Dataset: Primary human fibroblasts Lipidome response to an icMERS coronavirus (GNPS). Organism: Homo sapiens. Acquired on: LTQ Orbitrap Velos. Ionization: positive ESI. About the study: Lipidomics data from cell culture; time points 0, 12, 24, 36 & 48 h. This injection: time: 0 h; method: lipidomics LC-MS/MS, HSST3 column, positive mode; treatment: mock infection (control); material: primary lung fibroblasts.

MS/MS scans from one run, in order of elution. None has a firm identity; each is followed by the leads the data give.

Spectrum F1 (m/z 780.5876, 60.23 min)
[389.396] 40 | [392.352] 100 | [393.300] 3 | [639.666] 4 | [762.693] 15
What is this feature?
Best ion formula, uncertain: C45H83NO7P+. Likely class: Glycerophospholipids.
Fragment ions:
392.352: C25H46NO2+

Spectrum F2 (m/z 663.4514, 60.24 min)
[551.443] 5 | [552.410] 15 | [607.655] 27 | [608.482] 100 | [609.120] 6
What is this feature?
Ion formula C42H64O4P+; adduct and structure open. This scan alone may not settle the call.

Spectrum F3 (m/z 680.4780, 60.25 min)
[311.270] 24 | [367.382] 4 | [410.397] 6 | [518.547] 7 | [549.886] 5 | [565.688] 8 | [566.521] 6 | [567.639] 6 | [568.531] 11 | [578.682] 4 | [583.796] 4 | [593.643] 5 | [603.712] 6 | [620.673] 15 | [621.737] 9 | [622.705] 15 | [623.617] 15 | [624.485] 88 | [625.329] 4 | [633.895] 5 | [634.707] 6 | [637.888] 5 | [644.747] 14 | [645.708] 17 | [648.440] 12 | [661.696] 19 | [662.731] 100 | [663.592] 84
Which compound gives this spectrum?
Ion formula C42H67NO4P+; adduct and structure open. Another ion of the same compound would help confirm this.

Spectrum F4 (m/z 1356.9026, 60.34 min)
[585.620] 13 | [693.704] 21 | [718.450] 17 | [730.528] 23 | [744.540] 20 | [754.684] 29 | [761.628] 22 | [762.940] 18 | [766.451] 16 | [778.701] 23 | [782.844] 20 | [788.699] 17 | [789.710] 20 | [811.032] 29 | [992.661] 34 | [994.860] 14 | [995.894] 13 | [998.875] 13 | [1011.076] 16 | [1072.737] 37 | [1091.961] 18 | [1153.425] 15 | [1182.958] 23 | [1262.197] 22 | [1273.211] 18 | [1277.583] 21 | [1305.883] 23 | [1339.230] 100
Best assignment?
Best ion formula, uncertain: C68H130N3O23+. Another ion of the same compound would help confirm this. Some main peaks are unassigned, so the spectrum may be mixed.

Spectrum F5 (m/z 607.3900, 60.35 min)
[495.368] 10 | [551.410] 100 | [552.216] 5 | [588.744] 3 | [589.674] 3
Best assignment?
Best ion formula, uncertain: C38H56O4P+. This scan alone may not settle the call.

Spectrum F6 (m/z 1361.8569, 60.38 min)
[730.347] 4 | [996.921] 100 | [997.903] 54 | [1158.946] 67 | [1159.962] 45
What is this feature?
Tentatively CCCCCCCCCCCCCC=CC(O)C(COC1OC(CO)C(OC2OC(CO)C(OC3OC(CO)C(O)C(O)C3NC(C)=O)C(OC3OC(CO)C(O)C(O)C3O)C2O)C(O)C1O)NC(=O)CCCCCCCCCCCCCCCCCCCCCCC or a related isomer (C68H126N2O23, [M+Na]+). This scan alone may not settle the call.

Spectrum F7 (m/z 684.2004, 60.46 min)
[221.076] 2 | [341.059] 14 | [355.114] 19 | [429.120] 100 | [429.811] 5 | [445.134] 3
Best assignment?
Reads as siloxane background ion. This scan alone may not settle the call.

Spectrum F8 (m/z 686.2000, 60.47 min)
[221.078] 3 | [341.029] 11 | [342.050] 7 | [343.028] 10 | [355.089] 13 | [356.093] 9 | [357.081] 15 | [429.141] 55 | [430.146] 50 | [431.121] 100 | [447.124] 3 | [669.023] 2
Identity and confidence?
Reads as siloxane background ion. This scan alone may not settle the call.

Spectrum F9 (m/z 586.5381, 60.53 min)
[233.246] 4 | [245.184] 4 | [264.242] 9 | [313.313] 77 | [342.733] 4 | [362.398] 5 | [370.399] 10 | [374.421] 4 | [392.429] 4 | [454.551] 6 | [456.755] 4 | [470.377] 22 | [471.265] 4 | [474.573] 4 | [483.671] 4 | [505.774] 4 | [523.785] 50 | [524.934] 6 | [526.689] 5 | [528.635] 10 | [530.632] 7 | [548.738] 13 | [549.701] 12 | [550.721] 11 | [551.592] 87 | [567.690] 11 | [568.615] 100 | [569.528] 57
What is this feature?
Best ion formula, uncertain: C35H72NO5+. This scan alone may not settle the call. Some main peaks are unassigned, so the spectrum may be mixed.

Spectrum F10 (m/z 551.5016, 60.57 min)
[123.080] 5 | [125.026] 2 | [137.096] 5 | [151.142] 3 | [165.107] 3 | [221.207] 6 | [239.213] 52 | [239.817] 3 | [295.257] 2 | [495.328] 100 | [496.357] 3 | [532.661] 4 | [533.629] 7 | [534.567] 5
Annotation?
Ion formula C35H67O4+; adduct and structure open. This scan alone may not settle the call.

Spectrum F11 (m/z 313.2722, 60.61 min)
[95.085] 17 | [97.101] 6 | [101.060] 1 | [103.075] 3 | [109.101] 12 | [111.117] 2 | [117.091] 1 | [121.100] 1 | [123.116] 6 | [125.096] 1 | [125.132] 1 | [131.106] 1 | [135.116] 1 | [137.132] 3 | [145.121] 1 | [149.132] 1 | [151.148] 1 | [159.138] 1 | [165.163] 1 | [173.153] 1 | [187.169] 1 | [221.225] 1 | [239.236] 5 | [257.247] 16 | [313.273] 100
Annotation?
Probably MG 16:0, C19H38O4, as [M+H-H2O]+.
Fragment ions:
95.085: C7H11+
97.101: C7H13+
103.075: C5H11O2+
109.101: C8H13+
111.117: C8H15+
117.091: C6H13O2+ (loss of C13H24O)
123.116: C9H15+ (loss of C10H22O3)
125.132: C9H17+ (loss of C10H20O3)
135.116: C10H15+ (loss of C9H22O3)
137.132: C10H17+ (loss of C9H20O3)
149.132: C11H17+ (loss of C8H20O3)
151.148: C11H19+ (loss of C8H18O3)
165.163: C12H21+ (loss of C7H16O3)
173.153: C10H21O2+ (loss of C9H16O)
187.169: C11H23O2+ (loss of C8H14O)
221.225: C16H29+ (loss of C3H8O3)
239.236: C16H31O+ (loss of C3H6O2)
257.247: C16H33O2+ (loss of C3H4O)
313.273: C19H37O3+ (precursor)

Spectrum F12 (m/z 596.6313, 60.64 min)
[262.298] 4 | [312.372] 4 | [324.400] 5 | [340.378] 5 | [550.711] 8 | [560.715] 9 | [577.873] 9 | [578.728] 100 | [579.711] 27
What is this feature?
Reads as inorganic or metal-containing ion.

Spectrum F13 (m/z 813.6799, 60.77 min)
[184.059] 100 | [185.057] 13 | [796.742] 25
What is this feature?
Best ion formula, uncertain: C47H94N2O6P+.

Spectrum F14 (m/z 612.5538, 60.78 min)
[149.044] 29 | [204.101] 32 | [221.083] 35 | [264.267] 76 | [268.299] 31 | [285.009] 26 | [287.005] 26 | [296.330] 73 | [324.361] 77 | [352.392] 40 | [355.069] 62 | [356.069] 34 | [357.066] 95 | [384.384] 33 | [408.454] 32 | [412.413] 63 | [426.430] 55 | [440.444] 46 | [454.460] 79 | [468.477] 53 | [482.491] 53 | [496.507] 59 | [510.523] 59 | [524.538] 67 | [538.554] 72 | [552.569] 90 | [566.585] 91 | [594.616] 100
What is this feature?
Ion formula C37H74NO5+; adduct and structure open.
Fragment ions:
149.044: C5H9O5+
264.267: C18H34N+
268.299: C18H38N+
296.330: C20H42N+
324.361: C22H46N+
352.392: C24H50N+
384.384: C24H50NO2+
408.454: C28H58N+
412.413: C26H54NO2+
426.430: C27H56NO2+ (loss of C10H18O3)
440.444: C28H58NO2+ (loss of C9H16O3)
454.460: C29H60NO2+ (loss of C8H14O3)
468.477: C30H62NO2+ (loss of C7H12O3)
482.491: C31H64NO2+ (loss of C6H10O3)
496.507: C32H66NO2+ (loss of C5H8O3)
510.523: C33H68NO2+ (loss of C4H6O3)
524.538: C34H70NO2+ (loss of C3H4O3)
538.554: C35H72NO2+ (loss of C2H2O3)

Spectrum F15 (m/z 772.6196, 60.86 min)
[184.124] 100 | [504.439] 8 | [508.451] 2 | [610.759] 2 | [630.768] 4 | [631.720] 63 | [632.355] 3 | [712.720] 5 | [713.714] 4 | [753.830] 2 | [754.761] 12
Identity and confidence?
A weak lead: PC 36:0, C44H88NO8P, [M+H-H2O]+.
Fragment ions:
504.439: C32H58NO3+

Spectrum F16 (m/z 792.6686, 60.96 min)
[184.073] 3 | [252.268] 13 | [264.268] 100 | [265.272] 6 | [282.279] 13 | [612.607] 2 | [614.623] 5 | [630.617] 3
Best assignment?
A weak lead: HexCer 42:2;O2, C48H91NO8, [M+H-H2O]+.
Fragment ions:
252.268: C17H34N+
264.268: C18H34N+
282.279: C18H36NO+
614.623: C42H80NO+ (loss of C6H10O6)

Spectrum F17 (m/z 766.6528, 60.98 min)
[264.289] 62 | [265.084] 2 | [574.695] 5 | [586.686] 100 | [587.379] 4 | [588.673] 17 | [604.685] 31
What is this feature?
Ion formula C46H88NO7+; adduct and structure open. This scan alone may not settle the call. Some main peaks are unassigned, so the spectrum may be mixed.

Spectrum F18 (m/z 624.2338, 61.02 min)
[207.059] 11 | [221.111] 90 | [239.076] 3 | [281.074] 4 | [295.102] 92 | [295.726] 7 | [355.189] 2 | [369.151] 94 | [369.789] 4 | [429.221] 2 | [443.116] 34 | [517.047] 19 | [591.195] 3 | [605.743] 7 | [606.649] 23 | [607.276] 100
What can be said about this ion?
Reads as siloxane background ion. This scan alone may not settle the call.

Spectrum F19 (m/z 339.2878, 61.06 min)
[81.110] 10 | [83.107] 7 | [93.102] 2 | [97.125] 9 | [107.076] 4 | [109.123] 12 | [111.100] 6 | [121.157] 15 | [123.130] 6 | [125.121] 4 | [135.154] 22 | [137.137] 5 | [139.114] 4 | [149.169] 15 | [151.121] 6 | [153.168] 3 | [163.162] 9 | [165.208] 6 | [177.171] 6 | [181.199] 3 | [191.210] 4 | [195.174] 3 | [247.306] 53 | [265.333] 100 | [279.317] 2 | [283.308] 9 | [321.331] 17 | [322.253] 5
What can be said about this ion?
Ion formula C21H39O3+; adduct and structure open. This scan alone may not settle the call. Some main peaks are unassigned, so the spectrum may be mixed.
